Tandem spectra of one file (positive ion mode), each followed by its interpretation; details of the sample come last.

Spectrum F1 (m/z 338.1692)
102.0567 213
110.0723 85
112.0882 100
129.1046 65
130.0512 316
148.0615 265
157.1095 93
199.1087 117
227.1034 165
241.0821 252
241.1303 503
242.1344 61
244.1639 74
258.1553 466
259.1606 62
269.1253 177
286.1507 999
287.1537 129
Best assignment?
Small ions: 130.0512 C5H8NO3+. No confident formula. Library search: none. Retention time: 2.3 min.

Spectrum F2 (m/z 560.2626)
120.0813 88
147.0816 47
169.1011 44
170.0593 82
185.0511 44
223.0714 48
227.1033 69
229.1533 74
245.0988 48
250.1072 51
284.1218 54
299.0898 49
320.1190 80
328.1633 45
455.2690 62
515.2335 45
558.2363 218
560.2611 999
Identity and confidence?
Small ions: 169.1011 C13H13+, 120.0813 C8H10N+. Often a marker: 120.0813 (phenylalanine immonium); isomers are possible. No confident formula. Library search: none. Retention time: 8.1 min.

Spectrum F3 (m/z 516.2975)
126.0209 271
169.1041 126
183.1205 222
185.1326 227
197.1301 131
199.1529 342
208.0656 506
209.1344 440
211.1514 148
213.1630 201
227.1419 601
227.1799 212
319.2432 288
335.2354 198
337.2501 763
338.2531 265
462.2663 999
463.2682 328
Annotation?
[M+H]+ of C26H45NO7S; a weak lead is Taurocholic acid, CC(CCC(=O)NCCS(=O)(=O)O)C1CCC2C3C(O)CC4CC(O)CCC4(C)C3CC(O)C12C or something close to it. (p = 0.69). Retention time: 13.7 min.
Peak formulas, by exact mass: 183.1205 = C11H19S+; 185.1326 = C14H17+; 199.1529 = C12H23S+; 208.0656 = C7H14NO4S+; 209.1344 = C16H17+; 211.1514 = C13H23S+; 227.1799 = C17H23+; 319.2432 = C24H31+

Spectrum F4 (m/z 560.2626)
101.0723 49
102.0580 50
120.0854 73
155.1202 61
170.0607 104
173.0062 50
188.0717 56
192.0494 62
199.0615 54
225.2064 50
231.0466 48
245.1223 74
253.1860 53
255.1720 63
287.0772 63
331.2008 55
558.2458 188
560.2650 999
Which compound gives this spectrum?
Small ions: 101.0723 C4H9N2O+. No confident formula. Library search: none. Retention time: 8.6 min.

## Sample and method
Species: Cutibacterium acnes
Acquired on: maXis
Run details: setting: anaerobic culture; medium: BHI liquid medium; material: culture supernatant XAD16 extract; strain: KPA171202; treatment: monoculture; method: C18 reversed phase, ESI positive, maXis Q-TOF
Title: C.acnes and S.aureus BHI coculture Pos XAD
Tags: S. aureus, C. acnes, Coculture, skin microorganism
